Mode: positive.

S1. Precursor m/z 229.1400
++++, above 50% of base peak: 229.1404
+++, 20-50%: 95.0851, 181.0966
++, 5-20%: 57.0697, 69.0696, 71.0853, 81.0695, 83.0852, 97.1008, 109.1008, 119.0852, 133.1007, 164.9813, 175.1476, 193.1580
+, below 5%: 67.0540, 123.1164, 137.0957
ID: Tentative composition C10H22NaO4+. The call may need more than this one scan. It comes off at 1602 s.
Peak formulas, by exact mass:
57.0697 C4H9+ (loss of C6H13NaO4)
67.0540 C5H7+ (loss of C5H15NaO4)
69.0696 C5H9+ (loss of C5H13NaO4)
71.0853 C5H11+ (loss of C5H11NaO4)
81.0695 C6H9+ (loss of C4H13NaO4)
83.0852 C6H11+ (loss of C4H11NaO4)
95.0851 C7H11+ (loss of C3H11NaO4)
97.1008 C7H13+ (loss of C3H9NaO4)
109.1008 C8H13+ (loss of C2H9NaO4)
119.0852 C9H11+ (loss of CH11NaO4)
123.1164 C9H15+ (loss of CH7NaO4)
133.1007 C10H13+ (loss of H9NaO4)
137.0957 C9H13O+ (loss of CH9NaO3)
229.1404 C10H22NaO4+ precursor

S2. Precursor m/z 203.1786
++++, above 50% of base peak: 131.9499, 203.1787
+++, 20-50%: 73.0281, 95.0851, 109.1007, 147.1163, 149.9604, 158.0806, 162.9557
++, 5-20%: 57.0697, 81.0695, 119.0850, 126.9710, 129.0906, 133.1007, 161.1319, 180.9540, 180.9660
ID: Composition C15H23+; not identified further. It comes off at 1605 s.

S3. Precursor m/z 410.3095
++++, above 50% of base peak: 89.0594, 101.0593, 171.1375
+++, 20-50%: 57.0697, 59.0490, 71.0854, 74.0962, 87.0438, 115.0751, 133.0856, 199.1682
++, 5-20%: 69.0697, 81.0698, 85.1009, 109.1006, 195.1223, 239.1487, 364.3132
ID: Tentative composition C20H44NO7+. It comes off at 1610 s.
Peak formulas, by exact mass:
57.0697 C4H9+
59.0490 C3H7O+
69.0697 C5H9+
71.0854 C5H11+
81.0698 C6H9+
85.1009 C6H13+
87.0438 C4H7O2+
89.0594 C4H9O2+
101.0593 C5H9O2+
109.1006 C8H13+
115.0751 C6H11O2+
133.0856 C6H13O3+
171.1375 C10H19O2+
195.1223 C8H19O5+
199.1682 C12H23O2+
239.1487 C10H23O6+ (loss of C10H21NO)

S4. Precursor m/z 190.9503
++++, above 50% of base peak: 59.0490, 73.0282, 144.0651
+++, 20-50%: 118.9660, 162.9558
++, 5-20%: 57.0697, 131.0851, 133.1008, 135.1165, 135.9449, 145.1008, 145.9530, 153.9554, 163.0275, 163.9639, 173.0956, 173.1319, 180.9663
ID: Losses from the precursor: CO to 162.9558. It comes off at 1611 s.

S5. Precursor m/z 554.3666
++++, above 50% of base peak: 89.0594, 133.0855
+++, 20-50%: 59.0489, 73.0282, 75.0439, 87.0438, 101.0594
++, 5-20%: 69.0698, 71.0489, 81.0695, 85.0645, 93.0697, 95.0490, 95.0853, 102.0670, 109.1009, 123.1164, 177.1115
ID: Tentative composition C30H52NO8+. It comes off at 1611 s.
Peak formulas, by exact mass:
59.0489 C3H7O+
69.0698 C5H9+
71.0489 C4H7O+
73.0282 C3H5O2+
75.0439 C3H7O2+
81.0695 C6H9+
85.0645 C5H9O+
87.0438 C4H7O2+
93.0697 C7H9+
95.0490 C6H7O+
95.0853 C7H11+
101.0594 C5H9O2+
109.1009 C8H13+
123.1164 C9H15+

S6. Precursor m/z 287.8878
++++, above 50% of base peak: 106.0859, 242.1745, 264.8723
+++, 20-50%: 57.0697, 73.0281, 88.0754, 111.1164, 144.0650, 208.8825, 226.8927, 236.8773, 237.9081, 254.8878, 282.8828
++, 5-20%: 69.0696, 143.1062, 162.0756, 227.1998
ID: By mass alone: 73.0281 C3H5O2+, 69.0696 C5H9+, 57.0697 C4H9+. It comes off at 1611 s.

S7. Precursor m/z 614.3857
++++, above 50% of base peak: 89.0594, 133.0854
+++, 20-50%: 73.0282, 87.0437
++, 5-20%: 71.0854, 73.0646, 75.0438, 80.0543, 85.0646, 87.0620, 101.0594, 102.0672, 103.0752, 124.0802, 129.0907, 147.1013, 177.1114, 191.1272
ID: Formula candidates: C32H56NO10+ 0.19. By mass alone: 147.1013 C7H15O3+, 133.0854 C6H13O3+, 129.0907 C7H13O2+, 103.0752 C5H11O2+, 101.0594 C5H9O2+, 89.0594 C4H9O2+, 87.0437 C4H7O2+, 85.0646 C5H9O+, 75.0438 C3H7O2+, 73.0646 C4H9O+, 73.0282 C3H5O2+, 71.0854 C5H11+. Possible markers: 133.0854 (polyethylene glycol unit), 89.0594 (polyethylene glycol unit). It comes off at 1612 s.

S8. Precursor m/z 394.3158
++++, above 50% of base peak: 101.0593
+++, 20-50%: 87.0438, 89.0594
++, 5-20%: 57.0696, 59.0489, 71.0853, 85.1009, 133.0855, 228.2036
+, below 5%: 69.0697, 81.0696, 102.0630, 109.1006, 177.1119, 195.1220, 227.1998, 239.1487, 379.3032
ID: Formula candidates: C20H44NO6+ 0.32. By mass alone: 133.0855 C6H13O3+, 101.0593 C5H9O2+, 89.0594 C4H9O2+, 87.0438 C4H7O2+, 85.1009 C6H13+, 71.0853 C5H11+, 59.0489 C3H7O+, 57.0696 C4H9+. Possible markers: 133.0855 (polyethylene glycol unit), 89.0594 (polyethylene glycol unit). It comes off at 1615 s.

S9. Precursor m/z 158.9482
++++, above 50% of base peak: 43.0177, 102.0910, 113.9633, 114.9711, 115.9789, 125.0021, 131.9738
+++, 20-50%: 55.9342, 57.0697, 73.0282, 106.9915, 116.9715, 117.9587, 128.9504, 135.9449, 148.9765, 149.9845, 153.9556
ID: Probably not a sample metabolite as such: iron adduct ion, FeC2H3N2O3+. It comes off at 1616 s.

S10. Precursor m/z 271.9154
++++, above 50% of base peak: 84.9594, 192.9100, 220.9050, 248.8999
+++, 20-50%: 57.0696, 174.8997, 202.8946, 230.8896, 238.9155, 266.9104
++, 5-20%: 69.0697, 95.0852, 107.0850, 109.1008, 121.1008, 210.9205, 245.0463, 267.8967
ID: By mass alone: 69.0697 C5H9+, 57.0696 C4H9+. It comes off at 1616 s.

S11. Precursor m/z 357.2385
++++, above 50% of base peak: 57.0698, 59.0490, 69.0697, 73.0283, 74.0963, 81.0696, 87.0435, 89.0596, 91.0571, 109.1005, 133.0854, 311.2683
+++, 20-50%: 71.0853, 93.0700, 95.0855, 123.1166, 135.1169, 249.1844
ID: Tentative composition C18H38KO4+. Another ion of the same compound would help confirm this. It comes off at 1616 s.
Peak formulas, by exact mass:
57.0698 C4H9+
59.0490 C3H7O+
69.0697 C5H9+
71.0853 C5H11+
73.0283 C3H5O2+
81.0696 C6H9+
87.0435 C4H7O2+
93.0700 C7H9+
95.0855 C7H11+
109.1005 C8H13+
123.1166 C9H15+
135.1169 C10H15+

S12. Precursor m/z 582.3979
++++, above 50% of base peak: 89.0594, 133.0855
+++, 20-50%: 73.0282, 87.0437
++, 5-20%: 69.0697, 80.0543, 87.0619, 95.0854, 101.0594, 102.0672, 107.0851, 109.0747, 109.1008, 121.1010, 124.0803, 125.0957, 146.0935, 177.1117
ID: Formula candidates: C32H56NO8+ 0.76. If C32H56NO8+: fragments: 125.0957 C8H13O+, 121.1010 C9H13+, 109.1008 C8H13+, 107.0851 C8H11+, 101.0594 C5H9O2+, 95.0854 C7H11+, 87.0437 C4H7O2+, 73.0282 C3H5O2+, 69.0697 C5H9+. It comes off at 1616 s.

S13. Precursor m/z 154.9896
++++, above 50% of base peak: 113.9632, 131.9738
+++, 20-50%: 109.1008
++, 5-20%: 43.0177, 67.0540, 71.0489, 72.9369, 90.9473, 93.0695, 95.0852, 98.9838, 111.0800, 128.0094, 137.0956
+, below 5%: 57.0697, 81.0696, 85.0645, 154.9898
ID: Probably not a sample metabolite as such: iron adduct ion, FeC4H7N2O+. It comes off at 1617 s.

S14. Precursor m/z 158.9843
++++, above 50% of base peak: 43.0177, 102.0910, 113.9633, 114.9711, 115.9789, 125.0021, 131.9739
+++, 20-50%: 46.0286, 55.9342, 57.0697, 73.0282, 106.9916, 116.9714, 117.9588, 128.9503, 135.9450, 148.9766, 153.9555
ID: Probably not a sample metabolite as such: iron adduct ion, FeC3H7N2O2+. It comes off at 1617 s.

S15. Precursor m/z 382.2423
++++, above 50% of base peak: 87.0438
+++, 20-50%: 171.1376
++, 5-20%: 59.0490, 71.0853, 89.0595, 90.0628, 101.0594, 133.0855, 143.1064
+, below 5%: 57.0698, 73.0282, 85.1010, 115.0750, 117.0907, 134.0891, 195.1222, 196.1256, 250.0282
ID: Formula candidates: C17H36NO8+ 0.77. The first would be C17H32O8 as [M+NH4]+. If C17H36NO8+: assigned ions: 195.1222 C8H19O5+, 171.1376 C10H19O2+, 143.1064 C8H15O2+, 133.0855 C6H13O3+, 117.0907 C6H13O2+, 115.0750 C6H11O2+, 101.0594 C5H9O2+, 89.0595 C4H9O2+, 87.0438 C4H7O2+, 71.0853 C5H11+, 59.0490 C3H7O+, 57.0698 C4H9+. It comes off at 1617 s.

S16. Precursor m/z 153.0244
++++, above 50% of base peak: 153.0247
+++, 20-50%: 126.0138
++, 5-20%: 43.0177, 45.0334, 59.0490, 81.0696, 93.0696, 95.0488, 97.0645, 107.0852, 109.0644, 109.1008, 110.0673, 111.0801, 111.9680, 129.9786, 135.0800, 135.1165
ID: Losses from the precursor: HCN to 126.0138. It comes off at 1617 s.

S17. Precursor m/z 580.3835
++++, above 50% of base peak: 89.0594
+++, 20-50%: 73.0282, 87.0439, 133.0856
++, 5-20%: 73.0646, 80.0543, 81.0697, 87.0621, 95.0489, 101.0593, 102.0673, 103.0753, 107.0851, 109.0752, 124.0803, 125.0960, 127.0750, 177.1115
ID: Formula candidates: C32H54NO8+ 0.14. By mass alone: 133.0856 C6H13O3+, 127.0750 C7H11O2+, 125.0960 C8H13O+, 109.0752 C6H9N2+, 107.0851 C8H11+, 103.0753 C5H11O2+, 101.0593 C5H9O2+, 95.0489 C6H7O+, 89.0594 C4H9O2+, 87.0439 C4H7O2+, 81.0697 C6H9+, 73.0646 C4H9O+, 73.0282 C3H5O2+. Possible markers: 133.0856 (polyethylene glycol unit), 89.0594 (polyethylene glycol unit). It comes off at 1617 s.

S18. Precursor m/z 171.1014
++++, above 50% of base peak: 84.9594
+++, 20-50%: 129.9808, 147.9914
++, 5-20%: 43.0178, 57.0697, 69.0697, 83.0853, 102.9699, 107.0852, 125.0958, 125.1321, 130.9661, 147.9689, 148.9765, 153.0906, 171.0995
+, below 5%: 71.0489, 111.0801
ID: Tentative composition C9H15O3+. The call may need more than this one scan. Some main peaks are unassigned, so the spectrum may be mixed. It comes off at 1618 s.

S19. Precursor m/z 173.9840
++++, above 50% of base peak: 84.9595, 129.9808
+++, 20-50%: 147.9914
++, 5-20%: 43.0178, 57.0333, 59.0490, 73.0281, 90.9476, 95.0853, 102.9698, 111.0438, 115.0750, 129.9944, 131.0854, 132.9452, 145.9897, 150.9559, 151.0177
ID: Losses from the precursor: CO to 145.9897, CO2 to 129.9944. By mass alone: 43.0178 C2H3O+. It comes off at 1618 s.

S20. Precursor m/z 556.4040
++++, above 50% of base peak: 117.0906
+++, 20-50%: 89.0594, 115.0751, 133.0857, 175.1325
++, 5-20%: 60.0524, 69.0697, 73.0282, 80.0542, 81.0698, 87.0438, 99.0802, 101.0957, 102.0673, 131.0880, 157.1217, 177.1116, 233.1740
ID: Formula candidates: C27H58NO10+ 0.46. By mass alone: 157.1217 C9H17O2+, 133.0857 C6H13O3+, 117.0906 C6H13O2+, 115.0751 C6H11O2+, 101.0957 C6H13O+, 99.0802 C6H11O+, 89.0594 C4H9O2+, 87.0438 C4H7O2+, 81.0698 C6H9+, 73.0282 C3H5O2+, 69.0697 C5H9+. Possible markers: 133.0857 (polyethylene glycol unit), 89.0594 (polyethylene glycol unit). It comes off at 1618 s.

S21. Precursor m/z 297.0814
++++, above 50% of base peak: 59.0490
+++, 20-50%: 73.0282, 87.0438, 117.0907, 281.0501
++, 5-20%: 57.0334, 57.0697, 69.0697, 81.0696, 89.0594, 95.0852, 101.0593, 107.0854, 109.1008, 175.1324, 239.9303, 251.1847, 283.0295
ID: By mass alone: 101.0593 C5H9O2+, 95.0852 C7H11+, 89.0594 C4H9O2+, 87.0438 C4H7O2+, 81.0696 C6H9+, 73.0282 C3H5O2+, 69.0697 C5H9+, 59.0490 C3H7O+, 57.0697 C4H9+, 57.0334 C3H5O+. It comes off at 1618 s.

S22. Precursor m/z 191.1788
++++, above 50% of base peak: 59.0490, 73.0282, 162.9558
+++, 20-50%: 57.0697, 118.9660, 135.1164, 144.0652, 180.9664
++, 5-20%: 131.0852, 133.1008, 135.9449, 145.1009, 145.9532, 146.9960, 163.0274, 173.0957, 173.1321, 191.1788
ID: Tentative composition C14H23+. The call may need more than this one scan. Some main peaks are unassigned, so the spectrum may be mixed. It comes off at 1619 s.

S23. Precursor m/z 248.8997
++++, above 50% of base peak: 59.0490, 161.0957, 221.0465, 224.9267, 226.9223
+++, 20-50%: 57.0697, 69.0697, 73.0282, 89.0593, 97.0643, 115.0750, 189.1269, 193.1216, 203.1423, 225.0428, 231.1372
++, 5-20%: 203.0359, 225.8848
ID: Not annotated. It comes off at 1620 s.

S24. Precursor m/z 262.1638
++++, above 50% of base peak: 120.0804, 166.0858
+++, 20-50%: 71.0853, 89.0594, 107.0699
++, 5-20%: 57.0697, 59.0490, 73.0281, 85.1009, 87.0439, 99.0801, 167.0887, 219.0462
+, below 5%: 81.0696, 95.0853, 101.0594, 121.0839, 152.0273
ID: Tentative composition C12H24NO5+. It comes off at 1623 s.
Peak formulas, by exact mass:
57.0697 C4H9+
59.0490 C3H7O+
71.0853 C5H11+ (loss of C7H13NO5)
73.0281 C3H5O2+ (loss of C9H19NO3)
85.1009 C6H13+ (loss of C6H11NO5)
87.0439 C4H7O2+ (loss of C8H17NO3)
89.0594 C4H9O2+ (loss of C8H15NO3)
99.0801 C6H11O+ (loss of C6H13NO4)
101.0594 C5H9O2+ (loss of C7H15NO3)
107.0699 C4H11O3+ (loss of C8H13NO2)
120.0804 C8H10N+ (loss of C4H14O5)
166.0858 C9H12NO2+ (loss of C3H12O3)

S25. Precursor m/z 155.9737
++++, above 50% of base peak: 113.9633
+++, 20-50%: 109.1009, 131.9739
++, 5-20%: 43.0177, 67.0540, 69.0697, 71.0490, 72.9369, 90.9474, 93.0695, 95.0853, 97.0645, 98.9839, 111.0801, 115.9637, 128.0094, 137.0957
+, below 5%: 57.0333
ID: Probably not a sample metabolite as such: iron adduct ion, FeC4H6NO2+. It comes off at 1624 s.

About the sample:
Organism or sample type: Archangium primigenium
Acquired on: Orbitrap Fusion
Method: Orbitrap Fusion
Title: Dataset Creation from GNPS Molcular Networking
Keywords: Archangium
MassIVE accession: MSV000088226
